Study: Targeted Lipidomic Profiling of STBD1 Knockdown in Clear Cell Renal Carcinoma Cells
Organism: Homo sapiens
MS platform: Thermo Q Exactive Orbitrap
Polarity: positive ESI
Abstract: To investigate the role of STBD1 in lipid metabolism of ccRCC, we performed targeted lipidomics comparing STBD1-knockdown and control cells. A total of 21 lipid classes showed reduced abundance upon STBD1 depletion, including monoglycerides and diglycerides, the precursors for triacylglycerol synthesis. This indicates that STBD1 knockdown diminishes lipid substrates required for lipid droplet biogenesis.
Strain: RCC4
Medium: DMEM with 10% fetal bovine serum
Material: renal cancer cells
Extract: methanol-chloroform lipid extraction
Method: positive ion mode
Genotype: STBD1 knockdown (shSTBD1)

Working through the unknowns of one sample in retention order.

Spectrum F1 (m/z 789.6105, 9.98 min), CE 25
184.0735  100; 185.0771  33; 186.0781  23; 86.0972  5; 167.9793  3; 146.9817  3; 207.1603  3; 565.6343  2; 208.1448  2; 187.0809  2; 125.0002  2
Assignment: Tentative composition C43H86N2O8P+. Another ion of the same compound would help confirm this. Confidence 0.79.
Fragment ions: 86.0972: C5H12N+ | 184.0735: C5H15NO4P+

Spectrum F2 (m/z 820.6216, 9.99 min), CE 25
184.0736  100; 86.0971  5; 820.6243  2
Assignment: Ion C48H87NO7P+, likely [M+H]+ of C48H86NO7P; structure open. Class: Glycerophospholipids. Confidence 0.85.
Fragment ions: 86.0971: C5H12N+ | 184.0736: C5H15NO4P+ | 820.6243: C48H87NO7P+ (precursor)

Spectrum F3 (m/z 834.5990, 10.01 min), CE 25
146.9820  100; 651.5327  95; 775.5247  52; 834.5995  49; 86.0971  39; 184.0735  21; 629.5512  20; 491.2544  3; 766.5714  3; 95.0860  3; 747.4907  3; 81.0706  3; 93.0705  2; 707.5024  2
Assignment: Ion C46H86NNaO8P+, likely [M+Na]+ of C46H86NO8P; structure open. Class: Glycerophospholipids. Confidence 0.81.
Fragment ions: 86.0971: C5H12N+ | 146.9820: C2H5NaO4P+ | 629.5512: C39H74NaO4+ | 834.5995: C46H86NNaO8P+ (precursor)

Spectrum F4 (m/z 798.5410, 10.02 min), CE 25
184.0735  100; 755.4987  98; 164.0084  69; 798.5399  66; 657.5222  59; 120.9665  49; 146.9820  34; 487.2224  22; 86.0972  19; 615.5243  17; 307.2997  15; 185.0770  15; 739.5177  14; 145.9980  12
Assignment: Small ions: 86.0972 C5H12N+.

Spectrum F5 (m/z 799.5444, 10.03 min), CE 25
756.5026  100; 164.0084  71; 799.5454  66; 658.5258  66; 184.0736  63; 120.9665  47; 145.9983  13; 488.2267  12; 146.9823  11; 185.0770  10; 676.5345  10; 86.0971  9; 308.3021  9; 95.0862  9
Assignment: Composition C45H78NNaO7P+; not identified further. What was isolated is the M+1 isotope of that ion. Confidence 0.90.

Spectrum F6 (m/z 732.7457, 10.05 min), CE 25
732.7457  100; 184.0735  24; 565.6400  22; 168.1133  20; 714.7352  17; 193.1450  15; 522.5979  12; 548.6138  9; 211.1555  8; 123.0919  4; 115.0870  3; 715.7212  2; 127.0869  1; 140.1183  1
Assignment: Small ions: 127.0869 C6H11N2O+, 123.0919 C7H11N2+, 115.0870 C5H11N2O+.

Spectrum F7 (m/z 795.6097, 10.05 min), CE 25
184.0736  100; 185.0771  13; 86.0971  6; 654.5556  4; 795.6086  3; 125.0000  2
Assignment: Probably PC O-38:5, C46H84NO7P, as [M+H]+. What was isolated is the M+1 isotope of that ion. Confidence 0.90.

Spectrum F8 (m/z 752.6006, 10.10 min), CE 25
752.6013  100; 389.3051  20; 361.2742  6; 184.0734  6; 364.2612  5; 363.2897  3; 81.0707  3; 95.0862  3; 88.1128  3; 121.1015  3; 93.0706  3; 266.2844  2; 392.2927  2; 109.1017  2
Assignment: A weak lead: HexCer 36:0;O2, C42H83NO8, [M+Na]+. Another ion of the same compound would help confirm this. Confidence 0.70. The spectrum may be mixed.
Fragment ions: 81.0707: C6H9+ | 88.1128: C5H14N+ | 93.0706: C7H9+ | 95.0862: C7H11+ | 109.1017: C8H13+ | 121.1015: C9H13+ | 361.2742: C21H38NaO3+ | 363.2897: C21H40NaO3+ | 389.3051: C23H42NaO3+ | 752.6013: C42H83NNaO8+ (precursor)
